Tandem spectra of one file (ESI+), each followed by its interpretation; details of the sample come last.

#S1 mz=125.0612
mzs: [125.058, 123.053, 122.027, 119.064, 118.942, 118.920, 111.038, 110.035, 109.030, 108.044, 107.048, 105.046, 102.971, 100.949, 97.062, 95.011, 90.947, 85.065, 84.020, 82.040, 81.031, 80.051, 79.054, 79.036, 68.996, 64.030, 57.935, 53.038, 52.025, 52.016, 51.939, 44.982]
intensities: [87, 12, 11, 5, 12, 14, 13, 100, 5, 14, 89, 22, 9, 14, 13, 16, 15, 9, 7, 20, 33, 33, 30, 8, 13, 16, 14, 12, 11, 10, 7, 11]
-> Peaks explained: 107.048 C7H7O+, 79.054 C6H7+, 68.996 C3HO2+, 53.038 C4H5+. Ion C7H9O2+, likely [M+H]+ of C7H8O2; structure open. It comes off at 1.7 min.

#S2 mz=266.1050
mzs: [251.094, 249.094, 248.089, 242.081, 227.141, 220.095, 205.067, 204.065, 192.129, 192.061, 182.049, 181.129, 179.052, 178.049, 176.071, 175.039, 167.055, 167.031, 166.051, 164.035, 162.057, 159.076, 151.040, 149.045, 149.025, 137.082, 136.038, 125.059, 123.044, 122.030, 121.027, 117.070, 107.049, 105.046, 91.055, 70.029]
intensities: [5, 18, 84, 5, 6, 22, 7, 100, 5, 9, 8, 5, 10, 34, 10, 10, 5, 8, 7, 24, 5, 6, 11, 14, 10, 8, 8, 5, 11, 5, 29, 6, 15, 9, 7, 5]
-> [M+H]+ of C13H15NO5, probably Meyeroguilline A, O=C(O)CCCCN1Cc2c(O)cc(O)cc2C1=O. It comes off at 1.6 min.
Chance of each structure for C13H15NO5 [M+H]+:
  Meyeroguilline A, O=C(O)CCCCN1Cc2c(O)cc(O)cc2C1=O, p=71%
  something else, p=29%

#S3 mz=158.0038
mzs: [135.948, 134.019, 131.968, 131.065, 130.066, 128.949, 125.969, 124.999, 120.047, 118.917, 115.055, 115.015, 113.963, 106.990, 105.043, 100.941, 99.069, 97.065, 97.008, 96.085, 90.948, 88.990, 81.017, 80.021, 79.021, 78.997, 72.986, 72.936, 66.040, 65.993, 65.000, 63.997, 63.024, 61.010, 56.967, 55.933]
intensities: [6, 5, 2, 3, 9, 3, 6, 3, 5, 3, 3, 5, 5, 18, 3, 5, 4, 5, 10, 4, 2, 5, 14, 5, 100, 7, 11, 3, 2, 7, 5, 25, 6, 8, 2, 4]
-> Unassigned. It comes off at 1.7 min.

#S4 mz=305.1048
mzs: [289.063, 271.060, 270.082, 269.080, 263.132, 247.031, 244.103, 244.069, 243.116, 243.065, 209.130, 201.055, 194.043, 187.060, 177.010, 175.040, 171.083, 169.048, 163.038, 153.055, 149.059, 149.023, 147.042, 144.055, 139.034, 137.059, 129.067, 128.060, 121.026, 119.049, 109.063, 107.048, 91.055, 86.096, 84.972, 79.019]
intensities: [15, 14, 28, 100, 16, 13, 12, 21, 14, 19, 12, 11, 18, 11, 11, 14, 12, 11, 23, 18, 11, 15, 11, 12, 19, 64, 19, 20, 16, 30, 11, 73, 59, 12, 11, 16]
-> Losses from the precursor: 2 H2O to 269.080. Low-mass fragments fit 153.055 C8H9O3+, 144.055 C8H6N3+, 91.055 C7H7+, 86.096 C5H12N+. It comes off at 1.7 min.

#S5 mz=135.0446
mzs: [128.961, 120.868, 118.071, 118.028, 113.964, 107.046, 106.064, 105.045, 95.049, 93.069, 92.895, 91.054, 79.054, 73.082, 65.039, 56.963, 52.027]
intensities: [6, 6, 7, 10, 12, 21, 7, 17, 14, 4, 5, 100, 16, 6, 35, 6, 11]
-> Tentative composition C8H7O2+. It comes off at 1.9 min.
Chance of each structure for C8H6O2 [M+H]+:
  5-ethenylfuro[3,2-b]furan, C=Cc1cc2occc2o1, p=12%
  5-propa-1,2-dienylpyran-2-one, C=C=Cc1ccc(=O)oc1, p=5%
  something else, p=83%

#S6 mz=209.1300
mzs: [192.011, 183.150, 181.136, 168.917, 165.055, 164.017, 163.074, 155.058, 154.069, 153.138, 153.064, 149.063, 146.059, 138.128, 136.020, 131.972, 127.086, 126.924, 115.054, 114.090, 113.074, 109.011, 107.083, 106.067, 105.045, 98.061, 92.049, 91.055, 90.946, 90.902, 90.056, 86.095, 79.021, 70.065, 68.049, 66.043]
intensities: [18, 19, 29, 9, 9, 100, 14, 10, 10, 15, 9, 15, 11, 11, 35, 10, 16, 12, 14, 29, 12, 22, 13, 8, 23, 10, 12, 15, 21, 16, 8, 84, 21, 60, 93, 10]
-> Assigned ions: 127.086 C6H11N2O+, 114.090 C6H12NO+, 105.045 C6H5N2+, 86.095 C5H12N+, 70.065 C4H8N+, 68.049 C4H6N+. Tentative composition C11H17N2O2+. It comes off at 1.7 min.

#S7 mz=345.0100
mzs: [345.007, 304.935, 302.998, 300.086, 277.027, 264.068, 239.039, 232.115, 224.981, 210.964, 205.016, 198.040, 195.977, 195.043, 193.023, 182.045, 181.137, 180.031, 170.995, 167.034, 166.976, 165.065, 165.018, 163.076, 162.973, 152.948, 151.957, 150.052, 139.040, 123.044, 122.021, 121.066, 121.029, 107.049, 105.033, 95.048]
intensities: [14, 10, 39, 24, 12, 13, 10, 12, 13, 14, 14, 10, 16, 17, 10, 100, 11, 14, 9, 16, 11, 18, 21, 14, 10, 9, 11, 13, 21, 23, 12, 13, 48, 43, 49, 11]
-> Low-mass fragments fit 121.066 C8H9O+. It comes off at 1.5 min.

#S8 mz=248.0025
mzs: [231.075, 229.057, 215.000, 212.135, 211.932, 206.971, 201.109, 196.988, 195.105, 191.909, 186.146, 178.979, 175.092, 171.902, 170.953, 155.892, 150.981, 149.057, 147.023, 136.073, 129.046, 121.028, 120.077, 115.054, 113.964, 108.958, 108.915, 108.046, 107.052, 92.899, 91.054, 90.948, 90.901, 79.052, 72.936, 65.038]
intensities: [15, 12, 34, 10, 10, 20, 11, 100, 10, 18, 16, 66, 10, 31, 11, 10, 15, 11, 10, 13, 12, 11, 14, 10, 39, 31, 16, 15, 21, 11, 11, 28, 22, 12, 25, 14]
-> Not annotated. It comes off at 1.8 min.

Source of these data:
Organism: Stachybotrys
Instrument: Xevo G2 Q-Tof
Data set: Stachybotrys at
MassIVE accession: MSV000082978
